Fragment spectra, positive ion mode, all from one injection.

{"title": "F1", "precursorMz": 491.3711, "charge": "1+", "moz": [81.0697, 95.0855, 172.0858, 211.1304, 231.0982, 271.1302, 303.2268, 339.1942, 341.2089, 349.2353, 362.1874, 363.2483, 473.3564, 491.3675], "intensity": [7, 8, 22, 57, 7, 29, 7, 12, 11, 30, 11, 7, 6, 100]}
Small ions: 95.0855 C7H11+, 81.0697 C6H9+. No confident formula. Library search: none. tR 407 s.

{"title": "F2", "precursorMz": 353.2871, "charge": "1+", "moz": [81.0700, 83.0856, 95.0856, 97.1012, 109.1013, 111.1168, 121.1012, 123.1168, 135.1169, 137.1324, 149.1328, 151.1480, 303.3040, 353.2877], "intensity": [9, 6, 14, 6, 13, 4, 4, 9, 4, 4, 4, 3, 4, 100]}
Small ions: 151.1480 C11H19+, 149.1328 C11H17+, 137.1324 C10H17+, 135.1169 C10H15+, 123.1168 C9H15+, 121.1012 C9H13+, 111.1168 C8H15+, 109.1013 C8H13+, 97.1012 C7H13+, 95.0856 C7H11+, 83.0856 C6H11+, 81.0700 C6H9+. Candidate ion formulas, none certain: C22H41OS+ (score 0.50, explains 100%). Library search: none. tR 409 s.

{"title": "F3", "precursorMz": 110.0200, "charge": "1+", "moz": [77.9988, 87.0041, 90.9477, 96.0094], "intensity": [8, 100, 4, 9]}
Probably not a sample metabolite as such: magnesium adduct ion, MgC2H4N3O+. tR 391 s.

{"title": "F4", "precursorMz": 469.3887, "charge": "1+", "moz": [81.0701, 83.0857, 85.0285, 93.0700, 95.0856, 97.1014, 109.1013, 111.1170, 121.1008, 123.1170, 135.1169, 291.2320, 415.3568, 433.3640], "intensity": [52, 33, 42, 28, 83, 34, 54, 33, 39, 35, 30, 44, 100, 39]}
Tentative composition C28H53O5+. A better scan would help confirm this. tR 402 s.
Annotated peaks: 81.0701 C6H9+ | 83.0857 C6H11+ | 85.0285 C4H5O2+ | 93.0700 C7H9+ | 95.0856 C7H11+ | 97.1014 C7H13+ | 109.1013 C8H13+ | 111.1170 C8H15+ | 121.1008 C9H13+ | 123.1170 C9H15+ | 135.1169 C10H15+ | 415.3568 C28H47O2+ (loss of 3 H2O)

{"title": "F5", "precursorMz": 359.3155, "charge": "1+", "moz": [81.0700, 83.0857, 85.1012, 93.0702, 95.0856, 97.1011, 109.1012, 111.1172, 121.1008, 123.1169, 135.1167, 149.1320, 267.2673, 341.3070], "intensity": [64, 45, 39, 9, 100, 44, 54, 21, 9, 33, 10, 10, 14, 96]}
Likely the lipid MG 18:0 (C21H42O4, [M+H]+). tR 407 s.
Annotated peaks: 81.0700 C6H9+ | 83.0857 C6H11+ | 85.1012 C6H13+ | 93.0702 C7H9+ | 95.0856 C7H11+ | 97.1011 C7H13+ | 109.1012 C8H13+ | 111.1172 C8H15+ | 121.1008 C9H13+ | 123.1169 C9H15+ | 135.1167 C10H15+ | 149.1320 C11H17+ | 267.2673 C18H35O+ (loss of C3H8O3)

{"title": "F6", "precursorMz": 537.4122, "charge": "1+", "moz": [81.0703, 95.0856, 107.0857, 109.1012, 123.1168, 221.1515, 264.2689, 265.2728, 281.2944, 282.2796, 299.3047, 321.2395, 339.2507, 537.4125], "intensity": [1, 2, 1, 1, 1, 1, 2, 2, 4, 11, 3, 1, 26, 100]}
Tentative composition C30H58NaO6+. tR 405 s.
Annotated peaks: 95.0856 C7H11+ | 339.2507 C18H36NaO4+ | 537.4125 C30H58NaO6+ precursor

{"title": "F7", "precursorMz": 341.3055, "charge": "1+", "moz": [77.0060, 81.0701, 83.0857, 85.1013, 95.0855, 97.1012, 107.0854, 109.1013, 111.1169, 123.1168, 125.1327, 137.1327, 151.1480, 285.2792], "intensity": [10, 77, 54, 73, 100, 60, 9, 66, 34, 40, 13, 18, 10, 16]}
Likely the lipid MG 18:0 (C21H42O4, [M+H-H2O]+). tR 411 s.
Annotated peaks: 81.0701 C6H9+ | 83.0857 C6H11+ | 85.1013 C6H13+ | 95.0855 C7H11+ | 97.1012 C7H13+ | 107.0854 C8H11+ | 109.1013 C8H13+ | 111.1169 C8H15+ | 123.1168 C9H15+ | 125.1327 C9H17+ | 137.1327 C10H17+ | 151.1480 C11H19+ | 285.2792 C18H37O2+ (loss of C3H4O)

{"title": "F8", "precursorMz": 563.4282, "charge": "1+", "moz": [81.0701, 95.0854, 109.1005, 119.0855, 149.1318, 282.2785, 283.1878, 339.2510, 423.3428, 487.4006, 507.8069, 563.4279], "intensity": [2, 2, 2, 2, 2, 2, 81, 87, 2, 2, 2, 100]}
Tentative composition C32H60NaO6+. tR 413 s.
Annotated peaks: 283.1878 C14H28NaO4+ | 339.2510 C18H36NaO4+ | 563.4279 C32H60NaO6+ precursor

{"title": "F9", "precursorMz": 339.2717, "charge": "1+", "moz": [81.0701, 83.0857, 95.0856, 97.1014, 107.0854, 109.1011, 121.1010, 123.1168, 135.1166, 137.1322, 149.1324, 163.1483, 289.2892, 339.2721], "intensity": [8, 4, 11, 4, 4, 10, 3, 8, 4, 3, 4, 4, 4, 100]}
Candidate ion formulas, none certain: C21H39OS+ (score 0.84, explains 100%). If C21H39OS+: fragment formulas: 289.2892 C21H37+, 163.1483 C12H19+, 149.1324 C11H17+, 137.1322 C10H17+, 135.1166 C10H15+, 123.1168 C9H15+, 121.1010 C9H13+, 109.1011 C8H13+, 107.0854 C8H11+, 97.1014 C7H13+, 95.0856 C7H11+, 83.0857 C6H11+, 81.0701 C6H9+. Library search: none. tR 392 s.

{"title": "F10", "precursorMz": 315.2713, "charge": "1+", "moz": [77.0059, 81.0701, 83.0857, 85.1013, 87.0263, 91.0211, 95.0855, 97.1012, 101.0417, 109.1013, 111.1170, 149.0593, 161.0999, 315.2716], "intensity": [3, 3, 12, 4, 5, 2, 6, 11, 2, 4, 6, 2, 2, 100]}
C19H39OS+; most likely C19H38OS as [M+H]+. No structure assigned. tR 396 s.
Annotated peaks: 77.0059 C2H5OS+ | 81.0701 C6H9+ | 83.0857 C6H11+ | 85.1013 C6H13+ | 87.0263 C4H7S+ | 91.0211 C3H7OS+ | 95.0855 C7H11+ | 97.1012 C7H13+ | 101.0417 C5H9S+ | 109.1013 C8H13+ | 111.1170 C8H15+ | 161.0999 C8H17OS+ | 315.2716 C19H39OS+ precursor

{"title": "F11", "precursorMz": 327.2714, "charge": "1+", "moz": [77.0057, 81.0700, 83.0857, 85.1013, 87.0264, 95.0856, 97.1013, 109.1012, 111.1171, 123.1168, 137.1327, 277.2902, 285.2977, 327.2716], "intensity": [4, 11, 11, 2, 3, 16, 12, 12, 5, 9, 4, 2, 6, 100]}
Tentative composition C20H39OS+. tR 396 s.
Annotated peaks: 77.0057 C2H5OS+ | 81.0700 C6H9+ | 83.0857 C6H11+ | 85.1013 C6H13+ | 87.0264 C4H7S+ | 95.0856 C7H11+ | 97.1013 C7H13+ | 109.1012 C8H13+ | 111.1171 C8H15+ | 123.1168 C9H15+ | 137.1327 C10H17+ | 277.2902 C20H37+ (loss of H2OS) | 327.2716 C20H39OS+ precursor

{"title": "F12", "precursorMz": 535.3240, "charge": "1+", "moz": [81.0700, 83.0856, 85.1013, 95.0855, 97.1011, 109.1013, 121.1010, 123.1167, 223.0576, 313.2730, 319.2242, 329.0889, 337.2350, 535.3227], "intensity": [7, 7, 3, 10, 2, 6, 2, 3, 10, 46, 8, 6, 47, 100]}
Tentative composition C28H48NaO8+. This ion alone may not settle the call. tR 416 s.
Annotated peaks: 81.0700 C6H9+ | 83.0856 C6H11+ | 85.1013 C6H13+ | 95.0855 C7H11+ | 97.1011 C7H13+ | 109.1013 C8H13+ | 121.1010 C9H13+ | 123.1167 C9H15+ | 223.0576 C9H12NaO5+ | 313.2730 C19H37O3+ | 319.2242 C18H32NaO3+ | 337.2350 C18H34NaO4+ | 535.3227 C28H48NaO8+ precursor

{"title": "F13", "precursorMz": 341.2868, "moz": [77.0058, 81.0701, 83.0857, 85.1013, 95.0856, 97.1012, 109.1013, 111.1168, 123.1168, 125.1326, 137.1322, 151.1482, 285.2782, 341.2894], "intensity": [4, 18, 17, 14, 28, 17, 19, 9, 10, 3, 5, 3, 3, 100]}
Candidate ion formulas, none certain: C21H41OS+ (score 0.52, explains 94%). If C21H41OS+: fragments: 151.1482 C11H19+, 137.1322 C10H17+, 125.1326 C9H17+, 123.1168 C9H15+, 111.1168 C8H15+, 109.1013 C8H13+, 97.1012 C7H13+, 95.0856 C7H11+, 85.1013 C6H13+, 83.0857 C6H11+, 81.0701 C6H9+, 77.0058 C2H5OS+. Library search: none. tR 411 s.

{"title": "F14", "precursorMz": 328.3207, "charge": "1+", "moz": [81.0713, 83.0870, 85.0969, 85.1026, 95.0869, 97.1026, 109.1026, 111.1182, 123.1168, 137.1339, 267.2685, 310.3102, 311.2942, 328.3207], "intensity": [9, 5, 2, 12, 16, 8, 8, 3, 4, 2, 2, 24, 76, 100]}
C20H42NO2+; most likely C20H41NO2 as [M+H]+. No structure assigned. A better scan would help confirm this. tR 389 s.
Annotated peaks: 123.1168 C9H15+ | 310.3102 C20H40NO+ (loss of H2O) | 311.2942 C20H39O2+ (loss of NH3) | 328.3207 C20H42NO2+ precursor
Possible structures for C20H41NO2 [M+H]+ (probability): N-(1-hydroxy-2-methylpropan-2-yl)hexadecanamide, CCCCCCCCCCCCCCCC(=O)NC(C)(C)CO (6%) | (2-amino-2-methylpropyl) hexadecanoate, CCCCCCCCCCCCCCCC(=O)OCC(C)(C)N (5%) | something else (89%)

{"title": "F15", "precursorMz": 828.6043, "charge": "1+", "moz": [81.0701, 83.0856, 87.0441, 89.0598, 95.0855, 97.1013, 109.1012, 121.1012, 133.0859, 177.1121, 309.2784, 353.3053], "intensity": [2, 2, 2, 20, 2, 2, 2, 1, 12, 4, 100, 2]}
[M+NH4]+ of C42H82O14; a weak lead is CCCCCCCCC=CCCCCCCCC(=O)OCCOCCOCCOCCOCCOCCOCCOCCOCCOCCOCCOCCO or something close to it. tR 398 s.
Annotated peaks: 89.0598 C4H9O2+ | 133.0859 C6H13O3+ | 309.2784 C20H37O2+
Possible structures for C42H82O14 [M+NH4]+ (probability): CCCCCCCCC=CCCCCCCCC(=O)OCCOCCOCCOCCOCCOCCOCCOCCOCCOCCOCCOCCO (68%) | something else (32%)

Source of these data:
Organism: Homo sapiens
Acquired on: Q Exactive
Preparation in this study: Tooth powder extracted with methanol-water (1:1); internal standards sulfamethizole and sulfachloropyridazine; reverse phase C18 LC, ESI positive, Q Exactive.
Material: tooth powder
Clinical group: no disease reported
Extract: methanol-water (1:1)
Method: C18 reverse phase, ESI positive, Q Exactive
Study: phase2 1000 teeth
Accession: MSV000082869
